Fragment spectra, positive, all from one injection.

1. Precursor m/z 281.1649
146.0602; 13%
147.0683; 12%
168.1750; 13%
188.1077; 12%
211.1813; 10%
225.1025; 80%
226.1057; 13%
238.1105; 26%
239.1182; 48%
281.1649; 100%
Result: Ion formula probably C18H21N2O+. Estimated probability 0.73. RT 4.5 min.
Assigned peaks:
146.0602 C9H8NO+
147.0683 C9H9NO+•
188.1077 C12H14NO+ (C6H7N lost)
225.1025 C14H13N2O+ (C4H8 lost)
238.1105 C15H14N2O+•
239.1182 C15H15N2O+ (C3H6 lost)
281.1649 precursor

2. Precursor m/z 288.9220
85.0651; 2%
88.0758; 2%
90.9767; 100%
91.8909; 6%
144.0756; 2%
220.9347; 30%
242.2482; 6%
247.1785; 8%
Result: Likely inorganic or metal-containing ion. Estimated probability 0.80. RT 4.5 min.

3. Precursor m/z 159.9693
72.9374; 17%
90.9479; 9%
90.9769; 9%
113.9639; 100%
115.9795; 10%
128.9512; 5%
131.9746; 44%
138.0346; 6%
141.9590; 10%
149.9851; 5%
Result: Likely inorganic or metal-containing ion. Estimated probability 0.80. RT 4.5 min.

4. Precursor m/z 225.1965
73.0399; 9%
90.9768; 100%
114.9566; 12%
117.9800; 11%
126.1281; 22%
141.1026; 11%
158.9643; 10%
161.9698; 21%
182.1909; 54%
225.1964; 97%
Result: Ion formula probably C13H25N2O+. The call may need more than this one scan. RT 4.5 min.

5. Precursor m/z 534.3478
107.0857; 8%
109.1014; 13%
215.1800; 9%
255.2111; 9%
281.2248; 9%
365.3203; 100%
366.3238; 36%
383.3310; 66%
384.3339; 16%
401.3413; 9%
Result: Ion formula C27H52NO7S+; adduct and structure open. This scan alone may not settle the call. RT 4.5 min.

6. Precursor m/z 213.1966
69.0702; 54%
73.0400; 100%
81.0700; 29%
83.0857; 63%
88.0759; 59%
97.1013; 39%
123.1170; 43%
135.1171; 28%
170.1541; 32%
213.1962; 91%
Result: Ion C12H25N2O+, likely [M+H]+ of C12H24N2O; structure open. Estimated probability 0.90. RT 4.5 min.
Assigned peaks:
69.0702 C5H9+
73.0400 C2H5N2O+
81.0700 C6H9+
83.0857 C6H11+
88.0759 C4H10NO+
97.1013 C7H13+
123.1170 C9H15+ (C3H10N2O lost)
135.1171 C10H15+ (C2H10N2O lost)
170.1541 C10H20NO+ (C2H5N lost)
213.1962 precursor

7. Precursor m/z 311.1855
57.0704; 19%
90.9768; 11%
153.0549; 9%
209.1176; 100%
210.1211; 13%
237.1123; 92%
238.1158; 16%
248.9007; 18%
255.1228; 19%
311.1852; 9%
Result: Ion C17H27O5+, likely [M+H]+ of C17H26O5; structure open. Estimated probability 0.79. RT 4.6 min.
Assigned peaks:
57.0704 C4H9+
153.0549 C8H9O3+
209.1176 C12H17O3+
237.1123 C13H17O4+ (C4H10O lost)
255.1228 C13H19O5+ (C4H8 lost)
311.1852 precursor

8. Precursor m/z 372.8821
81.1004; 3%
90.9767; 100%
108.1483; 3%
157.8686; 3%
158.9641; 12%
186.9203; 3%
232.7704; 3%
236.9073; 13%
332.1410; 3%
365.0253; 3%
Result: Likely inorganic or metal-containing ion. Estimated probability 0.80. RT 4.6 min.

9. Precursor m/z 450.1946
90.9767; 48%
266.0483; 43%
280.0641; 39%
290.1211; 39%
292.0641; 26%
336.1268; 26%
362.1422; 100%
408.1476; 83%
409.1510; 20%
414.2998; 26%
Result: Ion formula probably C23H32NO6S+. Estimated probability 0.75. RT 4.6 min.
Assigned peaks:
266.0483 C12H12NO4S+
280.0641 C13H14NO4S+
290.1211 C16H20NO2S+
292.0641 C14H14NO4S+
336.1268 C17H22NO4S+
362.1422 C19H24NO4S+ (C4H8O2 lost)
408.1476 C20H26NO6S+ (C3H6 lost)

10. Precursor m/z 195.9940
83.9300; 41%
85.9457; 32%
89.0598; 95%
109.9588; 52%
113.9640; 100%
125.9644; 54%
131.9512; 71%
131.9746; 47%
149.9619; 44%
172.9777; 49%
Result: Likely inorganic or metal-containing ion. Estimated probability 0.80. RT 4.6 min.

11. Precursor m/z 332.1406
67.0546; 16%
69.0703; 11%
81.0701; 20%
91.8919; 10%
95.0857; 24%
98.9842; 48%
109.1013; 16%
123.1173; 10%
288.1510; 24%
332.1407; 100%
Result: Ion C17H19FN3O3+, likely [M+H]+ of C17H18FN3O3; structure open. This scan alone may not settle the call. Estimated probability 0.93. RT 4.6 min.
Assigned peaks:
67.0546 C5H7+
69.0703 C5H9+
81.0701 C6H9+
95.0857 C7H11+
109.1013 C8H13+
123.1173 C9H15+
288.1510 C16H19FN3O+ (CO2 lost)
332.1407 precursor

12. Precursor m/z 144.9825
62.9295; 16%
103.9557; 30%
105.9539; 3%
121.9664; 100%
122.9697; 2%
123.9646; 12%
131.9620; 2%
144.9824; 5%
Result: Likely inorganic or metal-containing ion. Estimated probability 0.80. RT 4.6 min.

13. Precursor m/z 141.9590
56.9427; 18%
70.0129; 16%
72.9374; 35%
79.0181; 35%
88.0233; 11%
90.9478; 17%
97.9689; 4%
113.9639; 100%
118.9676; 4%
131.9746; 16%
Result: Likely inorganic or metal-containing ion. Estimated probability 0.80. RT 4.6 min.

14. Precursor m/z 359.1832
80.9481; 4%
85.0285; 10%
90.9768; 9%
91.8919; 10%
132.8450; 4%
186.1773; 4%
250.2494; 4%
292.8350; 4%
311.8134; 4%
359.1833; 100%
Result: Ion formula probably C19H28NaO5+. This scan alone may not settle the call. RT 4.6 min.

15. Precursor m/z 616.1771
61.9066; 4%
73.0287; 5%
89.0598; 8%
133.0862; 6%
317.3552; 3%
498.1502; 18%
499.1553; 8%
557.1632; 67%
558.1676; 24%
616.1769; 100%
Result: Low-mass fragments fit 133.0862 C6H13O3+, 89.0598 C4H9O2+, 73.0287 C3H5O2+. RT 4.6 min.

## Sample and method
Organism: Homo sapiens
MS platform: Q Exactive
Preparation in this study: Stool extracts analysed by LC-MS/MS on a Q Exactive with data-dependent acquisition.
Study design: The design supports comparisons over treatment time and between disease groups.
Material: feces
Time: week 4
Clinical group: ulcerative colitis
Data set: Untargeted Metabolomics Samples UCSD
